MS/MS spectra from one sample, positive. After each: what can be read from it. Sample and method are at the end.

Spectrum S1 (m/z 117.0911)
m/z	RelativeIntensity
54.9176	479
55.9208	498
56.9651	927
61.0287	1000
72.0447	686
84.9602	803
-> Ion C6H13O2+, likely [M+H]+ of C6H12O2; structure open. Some main peaks are unassigned, so the spectrum may be mixed. The spectrum may be mixed. Eluted at 203 s. Energy setting: 35.

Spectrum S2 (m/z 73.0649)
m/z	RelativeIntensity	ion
55.0546	1000	C4H7+ loss of H2O
66.0551	199
73.0650	600	precursor
-> Composition C4H9O+; not identified further. This scan alone may not settle the call. Eluted at 198 s. Energy setting: 35.
Candidates for C4H8O [M+H]+, with the chance of each: 2-methylpropanal, CC(C)C=O: 13%; Butanone, CCC(C)=O: 7%; Butanal, CCCC=O: 3%; other: 77%

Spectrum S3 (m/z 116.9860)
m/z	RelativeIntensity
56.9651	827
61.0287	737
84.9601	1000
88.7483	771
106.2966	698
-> Likely inorganic or metal-containing ion. This scan alone may not settle the call. Eluted at 206 s. Energy setting: 35.

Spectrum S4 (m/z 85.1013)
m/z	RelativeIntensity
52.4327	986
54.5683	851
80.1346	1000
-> Tentative composition C6H13+. This scan alone may not settle the call. Some main peaks are unassigned, so the spectrum may be mixed. The spectrum may be mixed. Eluted at 209 s. Energy setting: 35.

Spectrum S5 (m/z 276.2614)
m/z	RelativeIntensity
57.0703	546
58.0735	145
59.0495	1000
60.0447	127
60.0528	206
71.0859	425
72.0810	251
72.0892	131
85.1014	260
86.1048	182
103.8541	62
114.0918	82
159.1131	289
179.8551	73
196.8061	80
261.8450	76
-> Ion C16H35O3+, likely [M+H]+ of C16H34O3; structure open. What was isolated is the M+1 isotope of that ion. Eluted at 202 s. Energy setting: 35.

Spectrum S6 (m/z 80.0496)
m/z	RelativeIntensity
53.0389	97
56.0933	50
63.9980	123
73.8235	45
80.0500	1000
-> Tentative composition C5H6N+. Eluted at 206 s. Energy setting: 35.

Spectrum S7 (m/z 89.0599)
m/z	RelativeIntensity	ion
50.7453	38
51.2137	45
51.2411	37
54.3627	35
56.7503	40
61.0288	1000	C2H5O2+ loss of C2H4
70.6174	37
74.1125	41
87.3648	40
-> Composition C4H9O2+; not identified further. This scan alone may not settle the call. Eluted at 211 s. Energy setting: 35.
Candidates for C4H8O2 [M+H]+, with the chance of each: Ethyl acetate, CCOC(C)=O: 27%; other: 73%

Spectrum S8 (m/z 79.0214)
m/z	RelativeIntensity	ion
50.2249	82
58.3866	85
58.4001	87
61.0109	234	C2H5S+ loss of H2O
63.9981	1000
72.7633	76
73.1973	79
74.9110	82
75.1965	76
76.3041	89
79.0217	851	precursor
-> Ion C2H7OS+, likely [M+H]+ of C2H6OS; structure open. Eluted at 204 s. Energy setting: 35.
Candidates for C2H6OS [M+H]+, with the chance of each: Dimethyl sulfoxide, C[S+](C)[O-]: 44%; 2-Mercaptoethanol, OCCS: 13%; 1-sulfanylethanol, CC(O)S: 6%; other: 37%

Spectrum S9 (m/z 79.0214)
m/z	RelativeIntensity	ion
53.7397	77
55.3204	104
58.9915	77
61.0109	246	C2H5S+ loss of H2O
61.4947	75
63.6038	81
63.9982	1000
71.0757	68
73.5955	89
79.0217	881	precursor
-> [M+H]+ of C2H6OS; probably Dimethyl sulfoxide, C[S+](C)[O-] or a near isomer. Eluted at 210 s. Energy setting: 35.
Candidates for C2H6OS [M+H]+, with the chance of each: Dimethyl sulfoxide, C[S+](C)[O-]: 38%; other: 62%

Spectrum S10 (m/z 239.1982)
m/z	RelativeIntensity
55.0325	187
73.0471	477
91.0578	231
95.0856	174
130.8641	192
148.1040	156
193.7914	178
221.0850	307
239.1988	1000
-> Likely siloxane background ion. This scan alone may not settle the call. Eluted at 196 s. Energy setting: 35.

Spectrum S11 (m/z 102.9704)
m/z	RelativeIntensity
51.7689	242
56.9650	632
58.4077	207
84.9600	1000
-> Likely inorganic or metal-containing ion. Eluted at 200 s. Energy setting: 35.

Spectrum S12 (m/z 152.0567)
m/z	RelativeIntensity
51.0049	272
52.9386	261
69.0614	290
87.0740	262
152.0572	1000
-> Tentative composition C5H6N5O+. Some main peaks are unassigned, so the spectrum may be mixed. Eluted at 211 s. Energy setting: 35.

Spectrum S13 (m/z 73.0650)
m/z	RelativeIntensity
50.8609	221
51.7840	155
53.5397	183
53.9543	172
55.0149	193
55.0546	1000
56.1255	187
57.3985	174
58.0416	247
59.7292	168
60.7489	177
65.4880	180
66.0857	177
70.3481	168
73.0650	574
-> Ion C4H9O+, likely [M+H]+ of C4H8O; structure open. Some main peaks are unassigned, so the spectrum may be mixed. Eluted at 209 s. Energy setting: 35.

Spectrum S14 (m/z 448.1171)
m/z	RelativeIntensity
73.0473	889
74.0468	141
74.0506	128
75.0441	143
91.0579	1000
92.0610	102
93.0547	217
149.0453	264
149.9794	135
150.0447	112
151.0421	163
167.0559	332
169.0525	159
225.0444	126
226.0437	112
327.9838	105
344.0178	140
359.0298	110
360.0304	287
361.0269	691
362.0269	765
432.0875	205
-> Likely metal adduct ion. Eluted at 204 s. Energy setting: 35.

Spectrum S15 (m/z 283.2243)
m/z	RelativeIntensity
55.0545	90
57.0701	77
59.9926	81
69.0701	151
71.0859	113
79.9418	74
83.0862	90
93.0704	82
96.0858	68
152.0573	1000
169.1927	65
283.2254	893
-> Composition C15H32NaO3+; not identified further. This ion alone may not settle the call. Eluted at 209 s. Energy setting: 35.

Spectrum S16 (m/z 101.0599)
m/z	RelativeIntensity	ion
53.7326	216
55.0544	1000	C4H7+ loss of CH2O2
59.0494	747	C3H7O+ loss of C2H2O
70.3862	249
90.0145	302
90.7665	219
-> Ion C5H9O2+, likely [M+H]+ of C5H8O2; structure open. The spectrum may be mixed. Eluted at 196 s. Energy setting: 35.
Candidates for C5H8O2 [M+H]+, with the chance of each: CCC(=O)C(C)=O: 34%; Acetylacetone, CC(=O)CC(C)=O: 25%; Allyl acetate, C=CCOC(C)=O: 7%; other: 34%

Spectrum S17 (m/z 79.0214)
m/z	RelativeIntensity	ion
53.4938	72
53.8490	67
54.8339	64
61.0109	153	C2H5S+ loss of H2O
63.9981	1000
76.7903	77
79.0216	823	precursor
-> Best structure, with high confidence: Dimethyl sulfoxide, C[S+](C)[O-] (C2H6OS, [M+H]+). Eluted at 199 s. Energy setting: 35.
Candidates for C2H6OS [M+H]+, with the chance of each: Dimethyl sulfoxide, C[S+](C)[O-]: 90%; other: 10%

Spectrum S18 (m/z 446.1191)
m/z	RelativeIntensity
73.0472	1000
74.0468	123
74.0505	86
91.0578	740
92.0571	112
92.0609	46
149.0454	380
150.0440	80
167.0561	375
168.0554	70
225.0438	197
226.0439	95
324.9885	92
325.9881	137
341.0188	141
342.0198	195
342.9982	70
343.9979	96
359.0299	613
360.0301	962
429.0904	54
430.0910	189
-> Likely siloxane background ion. Eluted at 203 s. Energy setting: 35.

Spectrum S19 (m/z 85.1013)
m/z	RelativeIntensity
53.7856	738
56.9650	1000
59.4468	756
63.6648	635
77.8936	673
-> Tentative composition C6H13+. This scan alone may not settle the call. Some main peaks are unassigned, so the spectrum may be mixed. The spectrum may be mixed. Eluted at 204 s. Energy setting: 35.

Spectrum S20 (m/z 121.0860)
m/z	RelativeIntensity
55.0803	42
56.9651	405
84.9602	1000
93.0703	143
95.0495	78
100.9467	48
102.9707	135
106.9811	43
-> Composition C5H13O3+; not identified further. This ion alone may not settle the call. Some main peaks are unassigned, so the spectrum may be mixed. The spectrum may be mixed. Eluted at 208 s. Energy setting: 35.

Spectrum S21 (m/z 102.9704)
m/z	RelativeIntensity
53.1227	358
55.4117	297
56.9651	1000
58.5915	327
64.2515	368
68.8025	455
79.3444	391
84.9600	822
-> Likely inorganic or metal-containing ion. Eluted at 211 s. Energy setting: 35.

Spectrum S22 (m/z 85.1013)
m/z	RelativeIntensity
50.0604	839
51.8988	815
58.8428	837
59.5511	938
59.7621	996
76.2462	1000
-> Tentative composition C6H13+. This scan alone may not settle the call. Some main peaks are unassigned, so the spectrum may be mixed. The spectrum may be mixed. Eluted at 198 s. Energy setting: 35.

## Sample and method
Source: Vibrio cholerae
Instrument: Thermo Fusion Orbitrap
This injection: method: rp pos; material: bacterial cells; strain: N16961 background; factor: mutanat; sample source: Bacterial origin
Title: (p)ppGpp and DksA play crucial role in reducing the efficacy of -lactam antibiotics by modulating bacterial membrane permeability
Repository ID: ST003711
